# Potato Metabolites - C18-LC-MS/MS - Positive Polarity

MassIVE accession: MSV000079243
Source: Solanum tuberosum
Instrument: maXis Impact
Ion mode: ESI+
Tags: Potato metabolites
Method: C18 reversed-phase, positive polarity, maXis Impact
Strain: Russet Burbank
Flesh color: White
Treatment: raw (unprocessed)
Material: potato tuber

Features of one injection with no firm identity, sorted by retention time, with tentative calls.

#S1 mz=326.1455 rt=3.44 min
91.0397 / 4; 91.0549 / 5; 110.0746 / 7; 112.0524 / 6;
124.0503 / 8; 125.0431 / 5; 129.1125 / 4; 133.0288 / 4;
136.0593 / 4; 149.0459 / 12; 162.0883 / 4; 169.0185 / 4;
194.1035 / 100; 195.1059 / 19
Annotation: Ion C13H20N5O5+, likely [M+H]+ of C13H19N5O5; structure open. Confidence 0.81.
Peak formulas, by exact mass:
  m/z 91.0549 C7H7+
  m/z 124.0503 C5H6N3O+
  m/z 149.0459 C6H5N4O+
  m/z 162.0883 C5H12N3O3+
  m/z 194.1035 C8H12N5O+

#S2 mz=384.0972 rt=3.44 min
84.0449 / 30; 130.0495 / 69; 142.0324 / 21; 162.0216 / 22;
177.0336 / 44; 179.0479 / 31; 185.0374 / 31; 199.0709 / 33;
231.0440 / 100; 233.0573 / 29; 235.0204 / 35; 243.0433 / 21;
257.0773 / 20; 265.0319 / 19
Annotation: Fragments with one fitting formula: 130.0495 C5H8NO3+, 84.0449 C4H6NO+. No formula scored well. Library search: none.

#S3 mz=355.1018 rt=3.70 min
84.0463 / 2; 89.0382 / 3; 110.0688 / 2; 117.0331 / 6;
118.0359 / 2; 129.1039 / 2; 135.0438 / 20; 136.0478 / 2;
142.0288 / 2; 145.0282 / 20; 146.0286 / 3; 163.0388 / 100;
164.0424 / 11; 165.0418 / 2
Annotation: [M+H]+ of C16H18O9, probably Chlorogenic Acid, O=C(C=Cc1ccc(O)c(O)c1)OC1CC(O)(C(=O)O)CC(O)C1O. Likely class: Cinnamic acids and derivatives. Confidence 0.84.
Peak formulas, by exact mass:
  m/z 117.0331 C8H5O+
  m/z 135.0438 C8H7O2+
  m/z 145.0282 C9H5O2+
  m/z 163.0388 C9H7O3+ caffeoyl acylium
Chance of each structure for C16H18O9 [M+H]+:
  Chlorogenic Acid, O=C(C=Cc1ccc(O)c(O)c1)OC1CC(O)(C(=O)O)CC(O)C1O, p=84%
  Cryptochlorogenic acid, O=C(C=Cc1ccc(O)c(O)c1)OC1C(O)CC(O)(C(=O)O)CC1O, p=4%
  other, p=12%

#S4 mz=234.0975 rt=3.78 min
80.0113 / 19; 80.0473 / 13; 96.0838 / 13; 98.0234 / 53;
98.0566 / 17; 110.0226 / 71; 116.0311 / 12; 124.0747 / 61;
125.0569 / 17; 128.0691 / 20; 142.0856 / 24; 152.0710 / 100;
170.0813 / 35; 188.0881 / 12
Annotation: Ion C9H16NO6+, likely [M+H]+ of C9H15NO6; structure open. Confidence 0.77.
Peak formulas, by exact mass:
  m/z 98.0234 C4H4NO2+
  m/z 110.0226 C5H4NO2+
  m/z 124.0747 C7H10NO+
  m/z 142.0856 C7H12NO2+
  m/z 152.0710 C8H10NO2+
  m/z 170.0813 C8H12NO3+

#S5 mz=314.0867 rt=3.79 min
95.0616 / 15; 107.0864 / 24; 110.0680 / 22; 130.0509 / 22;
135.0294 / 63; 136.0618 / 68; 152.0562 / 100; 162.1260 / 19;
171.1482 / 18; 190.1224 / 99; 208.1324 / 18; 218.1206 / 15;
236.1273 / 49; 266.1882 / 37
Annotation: Fragments with one fitting formula: 107.0864 C8H11+, 95.0616 C5H7N2+. No formula scored well. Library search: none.

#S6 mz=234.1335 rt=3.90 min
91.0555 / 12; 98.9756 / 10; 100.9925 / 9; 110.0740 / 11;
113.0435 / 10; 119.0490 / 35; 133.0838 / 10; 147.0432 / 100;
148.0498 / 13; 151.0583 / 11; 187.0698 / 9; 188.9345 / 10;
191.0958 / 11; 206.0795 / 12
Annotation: Fragments with one fitting formula: 91.0555 C7H7+. No formula scored well. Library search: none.

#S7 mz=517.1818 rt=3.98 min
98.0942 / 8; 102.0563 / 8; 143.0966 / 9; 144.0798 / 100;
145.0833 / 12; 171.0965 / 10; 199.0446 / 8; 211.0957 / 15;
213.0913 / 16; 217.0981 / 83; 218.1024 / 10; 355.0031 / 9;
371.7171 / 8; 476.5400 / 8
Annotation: No formula scored well. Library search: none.

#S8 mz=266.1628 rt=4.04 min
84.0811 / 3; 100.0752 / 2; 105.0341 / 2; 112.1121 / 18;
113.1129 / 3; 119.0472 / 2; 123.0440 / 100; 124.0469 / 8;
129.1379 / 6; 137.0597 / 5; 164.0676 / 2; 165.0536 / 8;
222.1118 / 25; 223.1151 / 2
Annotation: Fragments with one fitting formula: 129.1379 C7H17N2+, 112.1121 C7H14N+. No formula scored well. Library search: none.

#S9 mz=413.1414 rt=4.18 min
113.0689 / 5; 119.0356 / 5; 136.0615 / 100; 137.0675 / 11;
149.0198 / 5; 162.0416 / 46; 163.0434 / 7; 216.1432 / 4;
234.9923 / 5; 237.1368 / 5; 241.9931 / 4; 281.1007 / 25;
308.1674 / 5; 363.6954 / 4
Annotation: [M+H]+ of C15H20N6O8, probably N6-Threonylcarbamoyladenosine, CC(O)C(NC(=O)Nc1ncnc2c1ncn2C1OC(CO)C(O)C1O)C(=O)O. Likely class: Purine nucleosides. Confidence 0.79.
Peak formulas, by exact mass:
  m/z 119.0356 C5H3N4+
  m/z 162.0416 C6H4N5O+
  m/z 281.1007 C10H13N6O4+
Chance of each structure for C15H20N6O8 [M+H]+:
  N6-Threonylcarbamoyladenosine, CC(O)C(NC(=O)Nc1ncnc2c1ncn2C1OC(CO)C(O)C1O)C(=O)O, p=79%
  CC(O)C(NC(=O)N(c1ncnc2nc[nH]c12)C1OC(CO)C(O)C1O)C(=O)O, p=7%
  other, p=14%

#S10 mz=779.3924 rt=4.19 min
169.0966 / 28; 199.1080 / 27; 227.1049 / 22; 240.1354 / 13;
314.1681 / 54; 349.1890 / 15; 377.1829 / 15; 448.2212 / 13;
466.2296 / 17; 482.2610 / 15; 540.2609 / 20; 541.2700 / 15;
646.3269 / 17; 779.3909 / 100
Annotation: No formula scored well. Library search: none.

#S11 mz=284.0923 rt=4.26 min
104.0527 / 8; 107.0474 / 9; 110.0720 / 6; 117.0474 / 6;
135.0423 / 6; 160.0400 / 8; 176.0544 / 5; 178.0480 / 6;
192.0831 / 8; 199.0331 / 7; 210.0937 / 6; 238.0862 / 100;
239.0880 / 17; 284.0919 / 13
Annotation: Ion C16H14NO4+, likely [M+H]+ of C16H13NO4; structure open. Confidence 0.78.
Peak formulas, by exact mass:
  m/z 160.0400 C9H6NO2+
  m/z 238.0862 C15H12NO2+
  m/z 284.0919 C16H14NO4+ (precursor)

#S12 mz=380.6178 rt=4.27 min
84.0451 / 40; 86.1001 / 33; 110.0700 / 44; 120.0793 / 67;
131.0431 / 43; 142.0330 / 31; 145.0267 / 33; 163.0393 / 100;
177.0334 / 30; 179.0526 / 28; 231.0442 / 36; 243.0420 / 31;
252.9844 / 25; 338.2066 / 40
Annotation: Fragments with one fitting formula: 84.0451 C4H6NO+. No formula scored well. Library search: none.

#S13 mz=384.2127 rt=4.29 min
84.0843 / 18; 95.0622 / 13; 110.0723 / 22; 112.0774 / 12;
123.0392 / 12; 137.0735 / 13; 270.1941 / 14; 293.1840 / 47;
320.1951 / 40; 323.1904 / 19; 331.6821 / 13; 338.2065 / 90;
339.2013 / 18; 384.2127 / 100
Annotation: Losses from the precursor: CH2O2 to 338.2065, CH2O2 + H2O to 320.1951. Tentative formulas, best first: C18H30N3O6+ 0.46. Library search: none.

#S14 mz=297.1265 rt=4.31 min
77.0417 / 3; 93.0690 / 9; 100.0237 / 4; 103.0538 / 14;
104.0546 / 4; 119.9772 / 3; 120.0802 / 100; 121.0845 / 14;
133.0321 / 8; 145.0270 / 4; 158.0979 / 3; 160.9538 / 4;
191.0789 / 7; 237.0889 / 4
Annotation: Likely H-Phe-Met-OH, CSCCC(NC(=O)C(N)Cc1ccccc1)C(=O)O or a close isomer (C14H20N2O3S, [M+H]+). Likely class: Carboxylic acids and derivatives. Confidence 0.79.
Peak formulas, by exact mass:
  m/z 93.0690 C7H9+
  m/z 103.0538 C8H7+
  m/z 120.0802 C8H10N+
  m/z 133.0321 C5H9O2S+
Chance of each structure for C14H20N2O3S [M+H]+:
  H-Phe-Met-OH, CSCCC(NC(=O)C(N)Cc1ccccc1)C(=O)O, p=79%
  other, p=21%

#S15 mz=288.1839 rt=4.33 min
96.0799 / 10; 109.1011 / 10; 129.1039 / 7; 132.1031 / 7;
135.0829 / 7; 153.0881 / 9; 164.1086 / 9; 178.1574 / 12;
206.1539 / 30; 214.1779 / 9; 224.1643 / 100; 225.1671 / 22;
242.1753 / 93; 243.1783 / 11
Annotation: Fragments with one fitting formula: 132.1031 C6H14NO2+, 109.1011 C8H13+. No formula scored well. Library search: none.

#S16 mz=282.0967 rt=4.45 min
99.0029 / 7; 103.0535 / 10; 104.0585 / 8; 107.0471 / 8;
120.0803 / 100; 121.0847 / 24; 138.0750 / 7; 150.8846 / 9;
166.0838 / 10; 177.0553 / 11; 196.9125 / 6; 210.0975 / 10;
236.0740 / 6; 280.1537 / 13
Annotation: Tentative composition C13H16NO6+. Confidence 0.54.
Peak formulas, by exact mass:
  m/z 103.0535 C8H7+
  m/z 120.0803 C8H10N+
  m/z 177.0553 C10H9O3+

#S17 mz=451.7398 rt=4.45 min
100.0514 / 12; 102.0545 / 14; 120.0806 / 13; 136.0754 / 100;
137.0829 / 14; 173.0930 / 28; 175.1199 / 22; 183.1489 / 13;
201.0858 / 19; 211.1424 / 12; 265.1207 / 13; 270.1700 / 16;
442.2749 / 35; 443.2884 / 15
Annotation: Fragments with one fitting formula: 120.0806 C8H10N+, 102.0545 C4H8NO2+. No formula scored well. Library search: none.

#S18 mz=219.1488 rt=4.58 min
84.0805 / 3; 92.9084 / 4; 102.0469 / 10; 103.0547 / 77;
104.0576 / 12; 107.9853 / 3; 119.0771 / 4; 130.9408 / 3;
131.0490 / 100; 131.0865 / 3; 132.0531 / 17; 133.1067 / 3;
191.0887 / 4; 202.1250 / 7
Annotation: Tentative composition C13H19N2O+. This spectrum alone may not be enough to confirm it. Confidence 0.66.
Peak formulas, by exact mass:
  m/z 103.0547 C8H7+
  m/z 131.0490 C9H7O+
Chance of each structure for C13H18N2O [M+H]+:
  Cinnamoyl putrescin, NCCCCNC(=O)C=Cc1ccccc1, p=10%
  other, p=90%

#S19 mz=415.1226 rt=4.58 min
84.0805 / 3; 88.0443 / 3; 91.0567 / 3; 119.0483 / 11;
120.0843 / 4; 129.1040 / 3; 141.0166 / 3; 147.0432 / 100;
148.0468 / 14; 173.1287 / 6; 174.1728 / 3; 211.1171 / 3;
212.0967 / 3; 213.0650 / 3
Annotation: Tentative formulas, best first: C20H20FN4O3S+ 0.83. If C20H20FN4O3S+: fragments: 147.0432 C9H7O2+, 119.0483 C8H7O+. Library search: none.

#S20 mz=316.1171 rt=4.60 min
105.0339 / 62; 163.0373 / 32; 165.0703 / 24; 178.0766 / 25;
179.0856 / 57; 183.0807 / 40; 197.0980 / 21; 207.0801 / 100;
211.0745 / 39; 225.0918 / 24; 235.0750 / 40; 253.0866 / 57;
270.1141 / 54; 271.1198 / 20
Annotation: Ion C17H18NO5+, likely [M+H]+ of C17H17NO5; structure open. Confidence 0.87.
Peak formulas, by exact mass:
  m/z 105.0339 C7H5O+
  m/z 165.0703 C13H9+
  m/z 178.0766 C14H10+•
  m/z 179.0856 C14H11+
  m/z 183.0807 C13H11O+
  m/z 207.0801 C15H11O+
  m/z 211.0745 C14H11O2+
  m/z 225.0918 C15H13O2+
  m/z 235.0750 C16H11O2+
  m/z 253.0866 C16H13O3+
  m/z 270.1141 C16H16NO3+

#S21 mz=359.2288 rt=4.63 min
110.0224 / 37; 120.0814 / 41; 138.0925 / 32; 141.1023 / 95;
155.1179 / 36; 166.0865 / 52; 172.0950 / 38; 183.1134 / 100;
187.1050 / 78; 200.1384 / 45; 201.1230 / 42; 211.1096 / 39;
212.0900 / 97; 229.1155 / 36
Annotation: Ion C16H31N4O5+, likely [M+H]+ of C16H30N4O5; structure open. Confidence 0.74.
Peak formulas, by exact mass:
  m/z 120.0814 C8H10N+
  m/z 138.0925 C8H12NO+
  m/z 141.1023 C7H13N2O+
  m/z 155.1179 C8H15N2O+
  m/z 166.0865 C9H12NO2+
  m/z 183.1134 C9H15N2O2+
  m/z 200.1384 C9H18N3O2+
  m/z 201.1230 C9H17N2O3+
  m/z 211.1096 C13H13N3+•
  m/z 212.0900 C8H12N4O3+•
Chance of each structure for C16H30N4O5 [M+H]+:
  Leu-Asn-Ile, CCC(C)C(NC(=O)C(CC(N)=O)NC(=O)C(N)CC(C)C)C(=O)O, p=19%
  Ile-Asn-Ile, CCC(C)C(N)C(=O)NC(CC(N)=O)C(=O)NC(C(=O)O)C(C)CC, p=12%
  Asn-Ile-Ile, CCC(C)C(NC(=O)C(NC(=O)C(N)CC(N)=O)C(C)CC)C(=O)O, p=12%
  Leu-Asn-Leu, CC(C)CC(N)C(=O)NC(CC(N)=O)C(=O)NC(CC(C)C)C(=O)O, p=11%
  Ile-Asn-Leu, CCC(C)C(N)C(=O)NC(CC(N)=O)C(=O)NC(CC(C)C)C(=O)O, p=10%
  other, p=36%

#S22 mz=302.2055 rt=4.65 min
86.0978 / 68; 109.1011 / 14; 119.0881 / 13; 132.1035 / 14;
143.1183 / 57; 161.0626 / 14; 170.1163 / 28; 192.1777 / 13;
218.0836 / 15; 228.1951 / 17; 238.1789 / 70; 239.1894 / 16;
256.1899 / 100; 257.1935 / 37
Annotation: Fragments with one fitting formula: 109.1011 C8H13+. No formula scored well. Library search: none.

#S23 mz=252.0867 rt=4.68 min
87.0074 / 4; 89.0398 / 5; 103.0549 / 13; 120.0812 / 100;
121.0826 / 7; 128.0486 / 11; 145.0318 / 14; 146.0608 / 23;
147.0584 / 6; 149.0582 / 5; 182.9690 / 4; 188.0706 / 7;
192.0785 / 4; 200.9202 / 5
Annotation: Ion C12H14NO5+, likely [M+H]+ of C12H13NO5; structure open. Likely class: Carboxylic acids and derivatives. Confidence 0.78.
Peak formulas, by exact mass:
  m/z 87.0074 C3H3O3+
  m/z 89.0398 C7H5+
  m/z 103.0549 C8H7+
  m/z 120.0812 C8H10N+
  m/z 128.0486 C9H6N+
  m/z 146.0608 C9H8NO+
  m/z 188.0706 C11H10NO2+
Chance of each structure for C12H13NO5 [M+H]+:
  n-carboxyacetyl-d-phenylalanine, O=C(O)CC(=O)NC(Cc1ccccc1)C(=O)O, p=39%
  other, p=61%

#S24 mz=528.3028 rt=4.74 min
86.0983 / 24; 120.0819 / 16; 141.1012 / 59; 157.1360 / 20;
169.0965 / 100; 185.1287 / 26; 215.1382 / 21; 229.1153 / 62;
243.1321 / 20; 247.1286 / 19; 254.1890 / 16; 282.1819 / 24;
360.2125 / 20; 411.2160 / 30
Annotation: Tentative composition C24H42N5O8+. Confidence 0.55.
Peak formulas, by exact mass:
  m/z 120.0819 C8H10N+
  m/z 169.0965 C8H13N2O2+
  m/z 185.1287 C9H17N2O2+
  m/z 215.1382 C10H19N2O3+
  m/z 229.1153 C5H17N4O6+
  m/z 243.1321 C9H17N5O3+•
  m/z 247.1286 C10H19N2O5+
  m/z 254.1890 C18H24N+
  m/z 282.1819 C14H24N3O3+
  m/z 360.2125 C16H30N3O6+

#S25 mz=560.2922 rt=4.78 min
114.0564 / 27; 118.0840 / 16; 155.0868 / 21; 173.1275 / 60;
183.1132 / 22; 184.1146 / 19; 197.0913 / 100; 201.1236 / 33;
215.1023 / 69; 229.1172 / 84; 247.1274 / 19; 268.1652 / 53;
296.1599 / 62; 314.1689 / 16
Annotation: Fragments with one fitting formula: 155.0868 C12H11+. No formula scored well. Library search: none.

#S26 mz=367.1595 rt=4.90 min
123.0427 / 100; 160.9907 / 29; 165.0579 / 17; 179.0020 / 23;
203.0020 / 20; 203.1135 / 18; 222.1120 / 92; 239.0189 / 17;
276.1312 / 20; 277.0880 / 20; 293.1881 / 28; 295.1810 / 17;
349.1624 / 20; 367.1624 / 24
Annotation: No formula scored well. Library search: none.

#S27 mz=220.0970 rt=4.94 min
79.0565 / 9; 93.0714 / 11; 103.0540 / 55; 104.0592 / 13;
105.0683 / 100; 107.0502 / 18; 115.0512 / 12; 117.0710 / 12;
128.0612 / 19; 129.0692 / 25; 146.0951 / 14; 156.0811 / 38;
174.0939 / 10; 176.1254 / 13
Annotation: Ion formula C12H14NO3+; adduct and structure open. This scan alone may not settle the call. Confidence 0.96.
Peak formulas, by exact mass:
  m/z 103.0540 C8H7+
  m/z 107.0502 C7H7O+
  m/z 117.0710 C9H9+
  m/z 128.0612 C10H8+•
  m/z 129.0692 C10H9+
  m/z 156.0811 C11H10N+

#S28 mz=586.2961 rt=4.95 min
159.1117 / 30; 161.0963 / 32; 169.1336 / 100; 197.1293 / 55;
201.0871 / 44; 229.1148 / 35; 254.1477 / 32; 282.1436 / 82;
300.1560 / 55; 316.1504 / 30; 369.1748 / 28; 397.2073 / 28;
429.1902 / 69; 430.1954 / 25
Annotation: No formula scored well. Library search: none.

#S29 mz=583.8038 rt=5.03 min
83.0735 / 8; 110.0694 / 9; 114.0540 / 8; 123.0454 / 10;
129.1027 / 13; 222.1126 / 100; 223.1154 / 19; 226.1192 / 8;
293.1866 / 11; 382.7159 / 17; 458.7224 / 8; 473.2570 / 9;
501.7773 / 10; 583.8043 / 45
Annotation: Fragments with one fitting formula: 123.0454 C7H7O2+. No formula scored well. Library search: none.
